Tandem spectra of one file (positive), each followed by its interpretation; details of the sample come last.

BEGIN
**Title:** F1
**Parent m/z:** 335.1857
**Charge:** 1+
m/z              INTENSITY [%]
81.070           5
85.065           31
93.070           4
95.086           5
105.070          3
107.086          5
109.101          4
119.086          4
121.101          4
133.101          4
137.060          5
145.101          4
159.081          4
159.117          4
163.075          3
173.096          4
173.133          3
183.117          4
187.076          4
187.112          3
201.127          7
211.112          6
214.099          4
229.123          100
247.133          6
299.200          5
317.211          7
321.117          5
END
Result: Ion C19H27O5+, likely [M+H]+ of C19H26O5; structure open. Likely class: Prenol lipids. RT = 591 s.
Peaks:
- 247.133: C15H19O3+ (C4H8O2 lost)
- 229.123: C15H17O2+
- 201.127: C14H17O+
- 183.117: C14H15+
- 159.117: C12H15+
- 159.081: C11H11O+
- 145.101: C11H13+
- 137.060: C8H9O2+
- 133.101: C10H13+
- 109.101: C8H13+
- 107.086: C8H11+
- 95.086: C7H11+
- 93.070: C7H9+
- 85.065: C5H9O+
- 81.070: C6H9+

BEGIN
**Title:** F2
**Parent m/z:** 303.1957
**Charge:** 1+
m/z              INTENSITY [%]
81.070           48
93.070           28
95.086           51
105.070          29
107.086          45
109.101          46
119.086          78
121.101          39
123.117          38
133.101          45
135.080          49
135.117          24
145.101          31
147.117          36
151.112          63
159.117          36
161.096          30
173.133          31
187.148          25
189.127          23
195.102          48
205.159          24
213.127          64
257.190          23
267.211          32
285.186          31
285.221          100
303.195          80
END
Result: Composition C19H27O3+; not identified further. RT = 608 s.
Peaks:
- 303.195: precursor
- 285.186: C19H25O2+ (H2O lost)
- 257.190: C18H25O+ (CH2O2 lost)
- 213.127: C15H17O+ (C4H10O2 lost)
- 205.159: C14H21O+ (C5H6O2 lost)
- 195.102: C11H15O3+
- 189.127: C13H17O+
- 187.148: C14H19+
- 173.133: C13H17+
- 161.096: C11H13O+
- 159.117: C12H15+
- 151.112: C10H15O+
- 147.117: C11H15+
- 145.101: C11H13+
- 135.117: C10H15+
- 135.080: C9H11O+
- 133.101: C10H13+
- 123.117: C9H15+
- 119.086: C9H11+
- 109.101: C8H13+
- 107.086: C8H11+
- 105.070: C8H9+
- 95.086: C7H11+
- 93.070: C7H9+
- 81.070: C6H9+

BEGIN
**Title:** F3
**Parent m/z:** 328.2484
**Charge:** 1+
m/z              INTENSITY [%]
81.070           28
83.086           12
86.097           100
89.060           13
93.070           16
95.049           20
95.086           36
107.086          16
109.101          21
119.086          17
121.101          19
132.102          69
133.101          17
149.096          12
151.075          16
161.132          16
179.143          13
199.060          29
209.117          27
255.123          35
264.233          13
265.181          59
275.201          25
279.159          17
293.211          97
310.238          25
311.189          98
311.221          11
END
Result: Ion C18H34NO4+, likely [M+H]+ of C18H33NO4; structure open. Likely class: Carboxylic acids and derivatives. RT = 586 s.
Peaks:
- 311.221: C18H31O4+ (NH3 lost)
- 310.238: C18H32NO3+ (H2O lost)
- 293.211: C18H29O3+ (H2O + NH3 lost)
- 275.201: C18H27O2+ (2 H2O + NH3 lost)
- 265.181: C16H25O3+ (C2H9NO lost)
- 264.233: C17H30NO+ (CH2O2 + H2O lost)
- 179.143: C12H19O+
- 161.132: C12H17+
- 151.075: C9H11O2+
- 149.096: C10H13O+
- 133.101: C10H13+
- 132.102: C6H14NO2+
- 119.086: C9H11+
- 109.101: C8H13+
- 107.086: C8H11+
- 95.086: C7H11+
- 95.049: C6H7O+
- 93.070: C7H9+
- 86.097: C5H12N+
- 83.086: C6H11+
- 81.070: C6H9+

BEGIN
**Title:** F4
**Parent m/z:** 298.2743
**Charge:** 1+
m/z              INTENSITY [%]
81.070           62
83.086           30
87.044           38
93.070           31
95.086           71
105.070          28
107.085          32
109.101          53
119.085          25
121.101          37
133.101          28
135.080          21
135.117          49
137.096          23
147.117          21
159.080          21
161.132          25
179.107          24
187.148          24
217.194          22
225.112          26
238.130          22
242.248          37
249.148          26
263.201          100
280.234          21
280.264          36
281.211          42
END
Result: Ion C18H36NO2+, likely [M+H]+ of C18H35NO2; structure open. RT = 594 s.
Peaks:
- 280.264: C18H34NO+ (H2O lost)
- 242.248: C15H32NO+ (C3H4O lost)
- 217.194: C16H25+ (C2H11NO2 lost)
- 161.132: C12H17+
- 147.117: C11H15+
- 137.096: C9H13O+
- 135.117: C10H15+
- 135.080: C9H11O+
- 133.101: C10H13+
- 119.085: C9H11+
- 109.101: C8H13+
- 107.085: C8H11+
- 105.070: C8H9+
- 95.086: C7H11+
- 93.070: C7H9+
- 87.044: C4H7O2+
- 83.086: C6H11+
- 81.070: C6H9+

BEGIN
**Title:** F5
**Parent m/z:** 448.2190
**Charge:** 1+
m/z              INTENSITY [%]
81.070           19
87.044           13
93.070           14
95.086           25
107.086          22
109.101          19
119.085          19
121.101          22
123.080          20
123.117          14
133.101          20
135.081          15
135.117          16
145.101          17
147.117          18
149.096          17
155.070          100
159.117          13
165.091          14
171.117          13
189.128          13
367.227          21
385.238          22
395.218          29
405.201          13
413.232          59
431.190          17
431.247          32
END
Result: [M+NH4]+ of C20H30O10; a weak lead is CC1CC(=O)OC(C)CC(=O)OC(C)CC(=O)OC(C)CC(=O)OC(C)CC(=O)O1 or something close to it. This scan alone may not settle the call. RT = 580 s.
Chance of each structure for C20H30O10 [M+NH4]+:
- CC1CC(=O)OC(C)CC(=O)OC(C)CC(=O)OC(C)CC(=O)OC(C)CC(=O)O1: 0.37
- other: 0.63
Peaks:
- 431.190: C20H31O10+ (NH3 lost)
- 405.201: C18H31NO9+•
- 189.128: C13H17O+
- 171.117: C13H15+
- 165.091: C10H13O2+
- 159.117: C12H15+
- 155.070: C8H11O3+
- 149.096: C10H13O+
- 147.117: C11H15+
- 145.101: C11H13+
- 135.117: C10H15+
- 135.081: C9H11O+
- 133.101: C10H13+
- 123.117: C9H15+
- 119.085: C9H11+
- 109.101: C8H13+
- 107.086: C8H11+
- 95.086: C7H11+
- 93.070: C7H9+
- 87.044: C4H7O2+
- 81.070: C6H9+

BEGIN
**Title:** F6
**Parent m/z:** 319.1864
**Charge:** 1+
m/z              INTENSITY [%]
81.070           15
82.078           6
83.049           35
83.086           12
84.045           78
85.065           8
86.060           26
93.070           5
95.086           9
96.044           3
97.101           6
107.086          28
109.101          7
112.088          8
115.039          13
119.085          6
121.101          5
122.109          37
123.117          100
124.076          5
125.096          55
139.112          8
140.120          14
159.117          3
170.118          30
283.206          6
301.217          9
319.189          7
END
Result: Candidate ion formulas, none certain: C14H27N2O6+, score 0.56. Top candidate: [M+H]+ of C14H26N2O6. Assuming C14H27N2O6+: main product ions: 170.118 C9H16NO2+, 139.112 C9H15O+, 125.096 C8H13O+, 124.076 C7H10NO+, 123.117 C9H15+, 119.085 C9H11+, 115.039 C5H7O3+, 109.101 C8H13+, 107.086 C8H11+, 97.101 C7H13+, 95.086 C7H11+, 93.070 C7H9+, 86.060 C4H8NO+, 85.065 C5H9O+, 84.045 C4H6NO+, 83.086 C6H11+, 83.049 C5H7O+, 81.070 C6H9+. RT = 585 s

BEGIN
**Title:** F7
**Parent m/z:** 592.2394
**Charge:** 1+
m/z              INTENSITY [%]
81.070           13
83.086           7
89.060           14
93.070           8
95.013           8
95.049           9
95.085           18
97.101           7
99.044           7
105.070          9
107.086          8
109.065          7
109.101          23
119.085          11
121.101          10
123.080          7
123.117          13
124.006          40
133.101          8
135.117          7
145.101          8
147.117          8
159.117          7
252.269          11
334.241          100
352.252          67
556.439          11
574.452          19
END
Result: Composition C29H38NO12+; not identified further. This scan alone may not settle the call. RT = 597 s

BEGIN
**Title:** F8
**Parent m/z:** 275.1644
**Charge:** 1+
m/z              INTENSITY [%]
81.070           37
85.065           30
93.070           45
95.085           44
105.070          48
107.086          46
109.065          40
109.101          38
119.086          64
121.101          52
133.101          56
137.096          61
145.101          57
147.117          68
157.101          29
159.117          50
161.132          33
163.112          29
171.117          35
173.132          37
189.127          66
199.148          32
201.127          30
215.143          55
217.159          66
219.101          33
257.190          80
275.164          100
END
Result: Composition C17H23O3+; not identified further. RT = 611 s.
Peaks:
- 275.164: precursor
- 219.101: C13H15O3+ (C4H8 lost)
- 217.159: C15H21O+ (C2H2O2 lost)
- 215.143: C15H19O+ (C2H4O2 lost)
- 201.127: C14H17O+ (C3H6O2 lost)
- 199.148: C15H19+ (C2H4O3 lost)
- 189.127: C13H17O+ (C4H6O2 lost)
- 173.132: C13H17+
- 171.117: C13H15+
- 163.112: C11H15O+
- 161.132: C12H17+
- 159.117: C12H15+
- 157.101: C12H13+
- 147.117: C11H15+
- 145.101: C11H13+
- 137.096: C9H13O+
- 133.101: C10H13+
- 119.086: C9H11+
- 109.101: C8H13+
- 109.065: C7H9O+
- 107.086: C8H11+
- 105.070: C8H9+
- 95.085: C7H11+
- 93.070: C7H9+
- 85.065: C5H9O+
- 81.070: C6H9+

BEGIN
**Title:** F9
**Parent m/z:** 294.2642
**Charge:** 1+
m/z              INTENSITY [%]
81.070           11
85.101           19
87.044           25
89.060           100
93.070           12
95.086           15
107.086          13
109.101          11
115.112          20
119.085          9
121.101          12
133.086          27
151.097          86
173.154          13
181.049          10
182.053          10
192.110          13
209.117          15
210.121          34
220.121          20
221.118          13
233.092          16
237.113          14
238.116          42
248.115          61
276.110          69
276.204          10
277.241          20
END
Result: Composition C15H36NO4+; not identified further. This scan alone may not settle the call. RT = 603 s

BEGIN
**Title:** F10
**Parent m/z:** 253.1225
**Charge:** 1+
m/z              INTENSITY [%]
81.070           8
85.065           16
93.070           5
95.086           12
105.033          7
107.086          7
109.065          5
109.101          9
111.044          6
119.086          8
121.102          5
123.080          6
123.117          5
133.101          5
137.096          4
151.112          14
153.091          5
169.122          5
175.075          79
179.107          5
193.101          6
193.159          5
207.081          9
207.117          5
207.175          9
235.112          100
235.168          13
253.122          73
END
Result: Ion C17H17O2+, likely [M+H]+ of C17H16O2; structure open. This scan alone may not settle the call. RT = 590 s.
Peaks:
- 253.122: precursor
- 235.112: C17H15O+ (H2O lost)
- 207.117: C16H15+ (CH2O2 lost)
- 207.081: C15H11O+ (C2H6O lost)
- 193.101: C15H13+ (C2H4O2 lost)
- 175.075: C11H11O2+ (C6H6 lost)
- 153.091: C9H13O2+
- 137.096: C9H13O+
- 133.101: C10H13+
- 119.086: C9H11+
- 111.044: C6H7O2+
- 109.065: C7H9O+
- 107.086: C8H11+
- 105.033: C7H5O+
- 95.086: C7H11+
- 93.070: C7H9+
- 85.065: C5H9O+
- 81.070: C6H9+

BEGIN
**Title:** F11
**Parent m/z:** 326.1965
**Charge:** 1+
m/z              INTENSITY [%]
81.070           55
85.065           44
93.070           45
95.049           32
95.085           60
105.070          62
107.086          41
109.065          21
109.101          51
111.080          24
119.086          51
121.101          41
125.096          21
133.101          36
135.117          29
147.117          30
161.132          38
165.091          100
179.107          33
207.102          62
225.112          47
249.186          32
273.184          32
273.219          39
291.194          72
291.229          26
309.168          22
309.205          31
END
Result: Ion C17H28NO5+, likely [M+NH4]+ of C17H24O5; structure open. RT = 592 s.
Peaks:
- 249.186: C16H25O2+ (CH3NO3 lost)
- 225.112: C12H17O4+
- 207.102: C12H15O3+
- 179.107: C11H15O2+
- 165.091: C10H13O2+
- 161.132: C12H17+
- 147.117: C11H15+
- 135.117: C10H15+
- 133.101: C10H13+
- 125.096: C8H13O+
- 119.086: C9H11+
- 111.080: C7H11O+
- 109.101: C8H13+
- 109.065: C7H9O+
- 107.086: C8H11+
- 105.070: C8H9+
- 95.085: C7H11+
- 95.049: C6H7O+
- 93.070: C7H9+
- 85.065: C5H9O+
- 81.070: C6H9+

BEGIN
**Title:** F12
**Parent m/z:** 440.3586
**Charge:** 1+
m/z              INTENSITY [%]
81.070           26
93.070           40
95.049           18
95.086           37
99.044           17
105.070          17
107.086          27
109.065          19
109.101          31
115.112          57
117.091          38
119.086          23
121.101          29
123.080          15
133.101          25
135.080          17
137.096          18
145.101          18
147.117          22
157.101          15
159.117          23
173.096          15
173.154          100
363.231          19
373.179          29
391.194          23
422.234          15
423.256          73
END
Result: Ion C22H50NO7+, likely [M+NH4]+ of C22H46O7; structure open. This scan alone may not settle the call. RT = 605 s.
Chance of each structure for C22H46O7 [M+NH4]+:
- CCCCCCCCCCOCCOCCOCCOCCOCCOCCO: 0.39
- CC(C)CCCCCCCOCCOCCOCCOCCOCCOCCO: 0.04
- other: 0.57
Peaks:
- 173.154: C10H21O2+
- 173.096: C12H13O+
- 159.117: C12H15+
- 157.101: C12H13+
- 147.117: C11H15+
- 145.101: C11H13+
- 137.096: C9H13O+
- 135.080: C9H11O+
- 133.101: C10H13+
- 119.086: C9H11+
- 117.091: C6H13O2+
- 115.112: C7H15O+
- 109.101: C8H13+
- 109.065: C7H9O+
- 107.086: C8H11+
- 105.070: C8H9+
- 99.044: C5H7O2+
- 95.086: C7H11+
- 95.049: C6H7O+
- 93.070: C7H9+
- 81.070: C6H9+

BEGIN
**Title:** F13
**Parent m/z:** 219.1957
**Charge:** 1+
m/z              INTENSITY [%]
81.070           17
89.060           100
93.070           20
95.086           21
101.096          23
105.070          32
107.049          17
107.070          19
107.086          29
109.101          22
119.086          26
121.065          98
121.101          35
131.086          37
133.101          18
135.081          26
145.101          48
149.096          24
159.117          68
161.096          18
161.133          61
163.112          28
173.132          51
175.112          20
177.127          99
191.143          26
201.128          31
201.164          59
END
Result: Composition C12H27O3+; not identified further. This scan alone may not settle the call. RT = 598 s

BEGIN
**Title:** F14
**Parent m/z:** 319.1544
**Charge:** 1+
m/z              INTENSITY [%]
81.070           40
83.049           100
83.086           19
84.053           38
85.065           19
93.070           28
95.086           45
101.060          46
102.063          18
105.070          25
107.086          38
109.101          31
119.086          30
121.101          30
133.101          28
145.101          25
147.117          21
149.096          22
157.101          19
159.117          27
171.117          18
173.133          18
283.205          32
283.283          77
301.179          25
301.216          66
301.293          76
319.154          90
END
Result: Best ion formula, uncertain: C18H23O5+. This scan alone may not settle the call. RT = 580 s.
Peaks:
- 319.154: precursor
- 173.133: C13H17+
- 171.117: C13H15+
- 159.117: C12H15+
- 157.101: C12H13+
- 149.096: C10H13O+
- 147.117: C11H15+
- 145.101: C11H13+
- 133.101: C10H13+
- 119.086: C9H11+
- 109.101: C8H13+
- 107.086: C8H11+
- 105.070: C8H9+
- 101.060: C5H9O2+
- 95.086: C7H11+
- 93.070: C7H9+
- 85.065: C5H9O+
- 83.086: C6H11+
- 83.049: C5H7O+
- 81.070: C6H9+

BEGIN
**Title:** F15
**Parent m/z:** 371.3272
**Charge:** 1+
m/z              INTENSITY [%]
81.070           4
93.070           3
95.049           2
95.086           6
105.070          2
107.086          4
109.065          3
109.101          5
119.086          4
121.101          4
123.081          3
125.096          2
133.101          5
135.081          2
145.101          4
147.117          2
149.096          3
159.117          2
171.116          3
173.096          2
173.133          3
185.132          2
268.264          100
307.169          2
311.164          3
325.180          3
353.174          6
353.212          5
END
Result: Composition C21H43N2O3+; not identified further. This scan alone may not settle the call. RT = 578 s.
Peaks:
- 268.264: C17H34NO+
- 133.101: C10H13+
- 119.086: C9H11+
- 109.101: C8H13+
- 107.086: C8H11+
- 95.086: C7H11+
- 81.070: C6H9+

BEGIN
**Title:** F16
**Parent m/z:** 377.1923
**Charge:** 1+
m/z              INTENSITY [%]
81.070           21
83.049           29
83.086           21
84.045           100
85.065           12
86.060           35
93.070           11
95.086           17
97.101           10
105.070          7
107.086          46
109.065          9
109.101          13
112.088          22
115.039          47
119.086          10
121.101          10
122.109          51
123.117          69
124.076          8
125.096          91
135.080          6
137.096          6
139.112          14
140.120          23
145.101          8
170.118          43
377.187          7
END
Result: Candidate ion formulas, none certain: C16H29N2O8+, score 0.60. Top candidate: [M+H]+ of C16H28N2O8. Assuming C16H29N2O8+: fragment formulas: 170.118 C9H16NO2+, 145.101 C11H13+, 139.112 C9H15O+, 137.096 C9H13O+, 135.080 C9H11O+, 125.096 C8H13O+, 124.076 C7H10NO+, 123.117 C9H15+, 119.086 C9H11+, 115.039 C5H7O3+, 109.101 C8H13+, 109.065 C7H9O+, 107.086 C8H11+, 105.070 C8H9+, 97.101 C7H13+, 95.086 C7H11+, 93.070 C7H9+, 86.060 C4H8NO+, 85.065 C5H9O+, 84.045 C4H6NO+, 83.086 C6H11+, 83.049 C5H7O+, 81.070 C6H9+. RT = 586 s

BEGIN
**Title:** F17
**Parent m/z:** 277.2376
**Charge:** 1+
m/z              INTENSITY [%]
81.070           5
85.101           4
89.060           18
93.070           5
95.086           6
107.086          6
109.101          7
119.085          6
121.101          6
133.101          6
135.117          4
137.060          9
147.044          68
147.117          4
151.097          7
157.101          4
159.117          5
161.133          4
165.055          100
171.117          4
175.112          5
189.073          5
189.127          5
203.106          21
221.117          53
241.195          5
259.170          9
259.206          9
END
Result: Composition C15H33O4+; not identified further. Much of the strong signal is not assigned to this ion. RT = 603 s

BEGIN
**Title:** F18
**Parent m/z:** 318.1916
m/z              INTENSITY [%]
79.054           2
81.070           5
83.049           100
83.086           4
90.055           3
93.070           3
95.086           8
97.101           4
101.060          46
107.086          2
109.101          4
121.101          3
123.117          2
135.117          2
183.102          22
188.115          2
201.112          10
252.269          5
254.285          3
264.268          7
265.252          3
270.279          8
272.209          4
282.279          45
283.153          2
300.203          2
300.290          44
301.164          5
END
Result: Ion C15H28NO6+, likely [M+NH4]+ of C15H24O6; structure open. RT = 581 s.
Peaks:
- 301.164: C15H25O6+ (NH3 lost)
- 201.112: C10H17O4+
- 183.102: C10H15O3+
- 109.101: C8H13+
- 101.060: C5H9O2+
- 95.086: C7H11+
- 83.086: C6H11+
- 83.049: C5H7O+
- 81.070: C6H9+

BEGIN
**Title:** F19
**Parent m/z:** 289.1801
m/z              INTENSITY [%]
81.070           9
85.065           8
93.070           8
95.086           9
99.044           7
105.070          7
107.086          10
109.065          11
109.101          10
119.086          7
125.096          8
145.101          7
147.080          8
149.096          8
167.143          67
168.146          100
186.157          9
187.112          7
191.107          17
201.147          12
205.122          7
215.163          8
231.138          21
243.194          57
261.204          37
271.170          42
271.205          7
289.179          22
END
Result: Best ion formula, uncertain: C18H25O3+. RT = 596 s

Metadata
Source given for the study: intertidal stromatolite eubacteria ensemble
Mass spectrometer: Q Exactive
Preparation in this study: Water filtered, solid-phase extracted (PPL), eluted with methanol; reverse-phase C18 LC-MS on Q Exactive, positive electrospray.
Setting: stromatolite barrage pool
Material: pool water (dissolved organic matter)
Method: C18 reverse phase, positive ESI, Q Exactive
Site: S4
Title: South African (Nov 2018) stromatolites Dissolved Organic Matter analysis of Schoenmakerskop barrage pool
